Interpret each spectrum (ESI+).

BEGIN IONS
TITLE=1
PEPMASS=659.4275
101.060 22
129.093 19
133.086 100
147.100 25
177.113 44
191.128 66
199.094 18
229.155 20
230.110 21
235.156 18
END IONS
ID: Best ion formula, uncertain: C40H60NaO6+. The call may need more than this one scan. tR 7.4 min.

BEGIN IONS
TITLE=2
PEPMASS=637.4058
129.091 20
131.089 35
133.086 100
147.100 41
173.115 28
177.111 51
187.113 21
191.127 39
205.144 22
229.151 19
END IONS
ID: By mass alone: 133.086 C6H13O3+, 129.091 C7H13O2+. Often a marker: 133.086 (polyethylene glycol unit); isomers are possible. tR 7.4 min.

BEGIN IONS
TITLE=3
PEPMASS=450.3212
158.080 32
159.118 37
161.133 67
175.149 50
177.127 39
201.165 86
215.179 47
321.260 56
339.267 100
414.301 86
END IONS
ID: Assigned ions: 414.301 C26H40NO3+, 161.133 C12H17+. The ion is C26H44NO5+. tR 7.4 min.

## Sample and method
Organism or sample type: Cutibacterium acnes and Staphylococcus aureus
Acquired on: maXis
Treatment: coculture
Strain: KPA171202 and JE2
Setting: anaerobic
Material: culture XAD16 extract
Method: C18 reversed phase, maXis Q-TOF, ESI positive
Medium: BHI with XAD16
Extract: methanol-water (4:1)
Data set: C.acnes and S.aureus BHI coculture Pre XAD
